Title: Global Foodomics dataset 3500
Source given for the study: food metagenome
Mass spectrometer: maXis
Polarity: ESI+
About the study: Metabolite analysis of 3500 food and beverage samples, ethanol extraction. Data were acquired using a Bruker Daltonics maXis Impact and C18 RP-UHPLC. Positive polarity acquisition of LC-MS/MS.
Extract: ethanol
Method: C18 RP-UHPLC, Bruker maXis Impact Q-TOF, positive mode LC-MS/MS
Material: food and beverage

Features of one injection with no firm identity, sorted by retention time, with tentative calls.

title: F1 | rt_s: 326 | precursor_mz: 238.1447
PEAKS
    178.122 ... 100 "C11H16NO+ loss of C2H4O2"
    148.075 ... 30 "C9H10NO+ loss of C4H10O2"
    136.113 ... 26
    179.126 ... 16
    119.086 ... 13 "C9H11+"
    109.066 ... 12
    238.145 ... 9 "C13H20NO3+ precursor"
    121.090 ... 7
    137.105 ... 7
    149.011 ... 6
Call: Ion C13H20NO3+, likely [M+H]+ of C13H19NO3; structure open. A better scan would help confirm this.

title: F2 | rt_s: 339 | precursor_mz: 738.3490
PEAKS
    207.102 ... 100 "C12H15O3+"
    383.147 ... 28
    208.105 ... 13
    312.112 ... 2
    401.157 ... 2
    380.139 ... 1
    384.151 ... 1
    181.086 ... 1
    361.165 ... 1
    209.107 ... 1
Call: Tentative composition C40H52NO12+. Another ion of the same compound would help confirm this.

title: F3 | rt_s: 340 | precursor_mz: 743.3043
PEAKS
    383.147 ... 100 "C20H24NaO6+"
    384.150 ... 23
    207.102 ... 10 "C12H15O3+"
    401.157 ... 7 "C20H26NaO7+"
    208.105 ... 5
    385.153 ... 3
    312.112 ... 2
    209.108 ... 2
    402.161 ... 2
Call: Tentative composition C40H48NaO12+.

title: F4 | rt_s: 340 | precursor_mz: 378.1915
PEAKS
    207.102 ... 100 "C12H15O3+"
    175.075 ... 19 "C11H11O2+"
    208.105 ... 12
    147.080 ... 9 "C10H11O+"
    181.086 ... 3
    143.050 ... 2
    115.055 ... 2
    176.080 ... 2
    192.079 ... 2
    209.108 ... 1
Call: Ion C20H28NO6+, likely [M+NH4]+ of C20H24O6; structure open.
Candidates for C20H24O6 [M+NH4]+, with the chance of each: 0.18 COc1cc(C2CC(C)c3cc(OC)c(O)c(OC)c32)cc(OC)c1O; 0.09 COc1cc(C=CC(C)c2cc(OC)c(O)c(OC)c2)cc(OC)c1O; 0.03 COc1cc(C2CCCc3cc(OC)c(O)c(OC)c32)cc(OC)c1O (in silico); 0.70 none of these

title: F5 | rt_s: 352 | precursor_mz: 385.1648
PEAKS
    385.165 ... 100 "C22H25O6+ precursor"
    167.070 ... 61 "C9H11O3+"
    355.120 ... 49
    353.138 ... 40 "C21H21O5+ loss of CH4O"
    370.141 ... 39 "C21H22O6+•"
    339.121 ... 38
    354.145 ... 29
    323.091 ... 27 "C19H15O5+ loss of C3H10O"
    338.115 ... 23 "C20H18O5+•"
    293.117 ... 22 "C19H17O3+ loss of C3H8O3"
Call: Tentative composition C22H25O6+.

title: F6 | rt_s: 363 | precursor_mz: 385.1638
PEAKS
    193.086 ... 100 "C11H13O3+"
    385.166 ... 30 "C22H25O6+ precursor"
    181.085 ... 17
    133.067 ... 12
    310.122 ... 12
    161.060 ... 11 "C10H9O2+"
    167.069 ... 11 "C9H11O3+"
    353.142 ... 11
    323.089 ... 10
    182.089 ... 7
Call: Tentative composition C22H25O6+. A better scan would help confirm this.

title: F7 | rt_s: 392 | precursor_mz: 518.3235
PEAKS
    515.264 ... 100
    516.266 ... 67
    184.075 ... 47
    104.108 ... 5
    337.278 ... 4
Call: Tentative composition C26H49NO7P+. Some main peaks are unassigned, so the spectrum may be mixed.

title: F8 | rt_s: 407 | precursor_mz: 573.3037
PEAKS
    313.274 ... 100 "C19H37O3+"
    314.276 ... 23
    155.011 ... 16 "C3H8O5P+"
    173.020 ... 5 "C3H10O6P+"
    98.984 ... 5 "H4O4P+"
    239.239 ... 4
    261.038 ... 4
    335.077 ... 4
    315.287 ... 2
    109.102 ... 2
Call: Probably LPI 16:0, C25H49O12P, as [M+H]+.

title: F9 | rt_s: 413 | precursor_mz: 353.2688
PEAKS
    261.220 ... 100
    121.102 ... 48 "C9H13+"
    149.132 ... 40
    95.087 ... 39
    159.117 ... 36 "C12H15+"
    109.102 ... 34 "C8H13+"
    107.087 ... 31 "C8H11+"
    93.070 ... 31 "C7H9+"
    81.071 ... 27 "C6H9+"
    135.115 ... 23
Call: Ion formula C21H37O4+; adduct and structure open. A better scan would help confirm this.

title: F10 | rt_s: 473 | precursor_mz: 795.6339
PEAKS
    184.073 ... 100
    736.563 ... 33 "C41H80NNaO6P+ loss of C3H9N"
    795.639 ... 32 "C44H89N2NaO6P+ precursor"
    612.569 ... 30 "C39H75NNaO2+"
    737.570 ... 17
    607.553 ... 9 "C34H76N2O4P+"
    613.583 ... 7
    606.558 ... 7 "C35H77NO4P+"
    738.568 ... 6
    146.980 ... 5
Call: Tentative composition C44H89N2NaO6P+.

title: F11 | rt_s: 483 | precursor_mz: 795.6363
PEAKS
    184.073 ... 100
    795.638 ... 35 "C44H89N2NaO6P+ precursor"
    612.569 ... 30 "C39H75NNaO2+"
    736.561 ... 29 "C41H80NNaO6P+ loss of C3H9N"
    737.566 ... 15
    613.571 ... 14
    607.557 ... 8
    146.981 ... 8
    185.076 ... 6
    441.294 ... 6
Call: Tentative composition C44H89N2NaO6P+.

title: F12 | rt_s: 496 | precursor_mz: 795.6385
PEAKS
    184.073 ... 100
    736.562 ... 33 "C41H80NNaO6P+ loss of C3H9N"
    612.568 ... 29 "C39H75NNaO2+"
    795.636 ... 26 "C44H89N2NaO6P+ precursor"
    737.569 ... 14
    613.571 ... 11
    146.980 ... 7
    607.555 ... 6
    467.357 ... 5
    606.548 ... 4
Call: Tentative composition C44H89N2NaO6P+.

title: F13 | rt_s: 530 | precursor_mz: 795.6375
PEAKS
    184.074 ... 100
    736.560 ... 32 "C41H80NNaO6P+ loss of C3H9N"
    612.569 ... 27 "C39H75NNaO2+"
    795.636 ... 26 "C44H89N2NaO6P+ precursor"
    737.566 ... 14
    613.574 ... 11
    185.077 ... 5
    146.981 ... 5 "C2H5NaO4P+"
    607.557 ... 4
    606.554 ... 3
Call: Tentative composition C44H89N2NaO6P+.

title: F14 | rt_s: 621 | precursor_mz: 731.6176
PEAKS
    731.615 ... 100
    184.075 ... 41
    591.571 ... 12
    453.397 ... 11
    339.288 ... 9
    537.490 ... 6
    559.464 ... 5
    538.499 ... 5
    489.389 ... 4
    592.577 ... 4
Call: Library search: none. No confident formula.

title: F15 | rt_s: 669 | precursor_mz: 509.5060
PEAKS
    254.248 ... 100 "C16H32NO+"
    282.278 ... 92 "C18H36NO+"
    299.304 ... 24
    283.283 ... 23
    271.275 ... 19 "C16H35N2O+"
    253.266 ... 15
    255.253 ... 15
    281.295 ... 12 "C18H37N2+"
    509.501 ... 6 "C32H65N2O2+ precursor"
    310.308 ... 6
Call: [M+H]+ of C32H64N2O2; a weak lead is N-[2-(tetradecanoylamino)ethyl]hexadecanamide, CCCCCCCCCCCCCCCC(=O)NCCNC(=O)CCCCCCCCCCCCC or something close to it. Class: Fatty Acyls.
Candidates for C32H64N2O2 [M+H]+, with the chance of each: 0.50 N-[2-(tetradecanoylamino)ethyl]hexadecanamide, CCCCCCCCCCCCCCCC(=O)NCCNC(=O)CCCCCCCCCCCCC; 0.50 none of these

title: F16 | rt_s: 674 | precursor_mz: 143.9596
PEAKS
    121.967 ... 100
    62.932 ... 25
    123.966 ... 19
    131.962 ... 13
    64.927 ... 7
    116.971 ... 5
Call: Reads as inorganic or metal-containing ion.

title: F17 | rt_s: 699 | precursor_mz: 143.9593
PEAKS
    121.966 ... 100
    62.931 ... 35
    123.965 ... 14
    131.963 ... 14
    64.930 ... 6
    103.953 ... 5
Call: Reads as inorganic or metal-containing ion.

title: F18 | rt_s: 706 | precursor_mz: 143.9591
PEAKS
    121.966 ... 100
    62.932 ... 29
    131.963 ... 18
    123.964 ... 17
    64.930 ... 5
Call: Reads as inorganic or metal-containing ion.

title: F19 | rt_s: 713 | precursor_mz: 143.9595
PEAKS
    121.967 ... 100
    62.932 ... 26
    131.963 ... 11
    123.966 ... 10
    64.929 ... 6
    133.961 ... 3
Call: Reads as inorganic or metal-containing ion.

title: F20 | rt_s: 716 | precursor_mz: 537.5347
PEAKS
    282.279 ... 100 "C18H36NO+"
    299.306 ... 23 "C18H39N2O+"
    283.282 ... 18
    281.295 ... 12 "C18H37N2+"
    537.542 ... 5 "C34H69N2O2+ precursor"
    300.308 ... 3
    284.286 ... 3
Call: [M+H]+ of C34H68N2O2; a weak lead is N-[2-(hexadecanoylamino)ethyl]hexadecanamide, CCCCCCCCCCCCCCCC(=O)NCCNC(=O)CCCCCCCCCCCCCCC or something close to it. Class: Fatty Acyls.
Candidates for C34H68N2O2 [M+H]+, with the chance of each: 0.68 N-[2-(hexadecanoylamino)ethyl]hexadecanamide, CCCCCCCCCCCCCCCC(=O)NCCNC(=O)CCCCCCCCCCCCCCC; 0.32 none of these

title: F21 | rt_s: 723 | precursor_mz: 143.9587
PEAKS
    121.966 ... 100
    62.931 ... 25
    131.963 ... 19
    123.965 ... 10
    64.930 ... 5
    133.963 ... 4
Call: Reads as inorganic or metal-containing ion.

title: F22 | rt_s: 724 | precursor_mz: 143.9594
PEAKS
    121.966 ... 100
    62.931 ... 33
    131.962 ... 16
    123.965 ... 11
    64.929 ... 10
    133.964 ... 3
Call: Reads as inorganic or metal-containing ion.

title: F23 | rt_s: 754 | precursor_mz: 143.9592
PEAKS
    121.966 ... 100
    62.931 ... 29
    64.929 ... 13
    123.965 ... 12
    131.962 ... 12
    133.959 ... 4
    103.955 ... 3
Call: Reads as inorganic or metal-containing ion.

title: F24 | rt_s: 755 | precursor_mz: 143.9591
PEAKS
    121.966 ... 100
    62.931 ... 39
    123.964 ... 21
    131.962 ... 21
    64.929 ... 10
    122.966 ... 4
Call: Reads as inorganic or metal-containing ion.

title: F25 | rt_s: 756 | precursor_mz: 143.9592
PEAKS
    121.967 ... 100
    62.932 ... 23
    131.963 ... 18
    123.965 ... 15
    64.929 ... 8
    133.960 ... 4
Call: Reads as inorganic or metal-containing ion.

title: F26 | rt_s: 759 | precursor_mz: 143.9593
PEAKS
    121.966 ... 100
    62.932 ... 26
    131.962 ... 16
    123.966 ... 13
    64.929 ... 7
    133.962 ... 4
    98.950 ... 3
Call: Reads as inorganic or metal-containing ion.

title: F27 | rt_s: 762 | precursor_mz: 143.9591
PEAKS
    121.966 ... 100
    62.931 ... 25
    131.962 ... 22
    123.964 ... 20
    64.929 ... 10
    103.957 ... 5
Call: Reads as inorganic or metal-containing ion.

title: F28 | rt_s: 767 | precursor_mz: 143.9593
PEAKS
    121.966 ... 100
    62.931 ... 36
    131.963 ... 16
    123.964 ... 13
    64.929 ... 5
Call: Reads as inorganic or metal-containing ion.

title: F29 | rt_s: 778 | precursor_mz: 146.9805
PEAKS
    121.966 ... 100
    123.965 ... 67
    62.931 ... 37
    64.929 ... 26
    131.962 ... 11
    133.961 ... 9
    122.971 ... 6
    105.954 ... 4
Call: Reads as inorganic or metal-containing ion.

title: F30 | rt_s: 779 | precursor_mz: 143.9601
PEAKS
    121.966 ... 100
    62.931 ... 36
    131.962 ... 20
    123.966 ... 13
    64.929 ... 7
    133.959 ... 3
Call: Reads as inorganic or metal-containing ion.

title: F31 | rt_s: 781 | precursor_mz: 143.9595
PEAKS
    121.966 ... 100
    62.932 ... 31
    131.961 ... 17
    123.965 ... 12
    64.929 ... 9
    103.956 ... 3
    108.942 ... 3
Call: Reads as inorganic or metal-containing ion.

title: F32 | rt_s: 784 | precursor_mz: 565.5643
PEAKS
    282.280 ... 100 "C18H36NO+"
    310.310 ... 97 "C20H40NO+"
    327.337 ... 41 "C20H43N2O+"
    299.305 ... 40 "C18H39N2O+"
    311.314 ... 22
    283.283 ... 18
    281.294 ... 15 "C18H37N2+"
    309.327 ... 14 "C20H41N2+"
    565.565 ... 13 "C36H73N2O2+ precursor"
    328.339 ... 7
Call: [M+H]+ of C36H72N2O2; a weak lead is N-[2-(hexadecanoylamino)ethyl]octadecanamide, CCCCCCCCCCCCCCCCCC(=O)NCCNC(=O)CCCCCCCCCCCCCCC or something close to it. Class: Fatty Acyls.
Candidates for C36H72N2O2 [M+H]+, with the chance of each: 0.56 N-[2-(hexadecanoylamino)ethyl]octadecanamide, CCCCCCCCCCCCCCCCCC(=O)NCCNC(=O)CCCCCCCCCCCCCCC; 0.44 none of these

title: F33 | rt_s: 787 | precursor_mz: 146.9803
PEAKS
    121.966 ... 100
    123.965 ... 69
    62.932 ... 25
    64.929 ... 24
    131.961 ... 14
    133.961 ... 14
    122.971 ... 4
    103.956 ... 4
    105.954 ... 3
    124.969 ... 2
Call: Reads as inorganic or metal-containing ion.

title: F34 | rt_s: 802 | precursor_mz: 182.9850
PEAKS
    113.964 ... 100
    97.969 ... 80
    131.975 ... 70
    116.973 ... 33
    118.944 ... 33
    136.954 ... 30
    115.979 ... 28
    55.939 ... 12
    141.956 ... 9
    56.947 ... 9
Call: Reads as inorganic or metal-containing ion.

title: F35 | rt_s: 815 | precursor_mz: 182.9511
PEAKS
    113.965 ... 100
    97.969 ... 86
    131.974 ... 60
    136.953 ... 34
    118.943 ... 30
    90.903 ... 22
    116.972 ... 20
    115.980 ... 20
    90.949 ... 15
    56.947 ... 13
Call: Reads as inorganic or metal-containing ion.
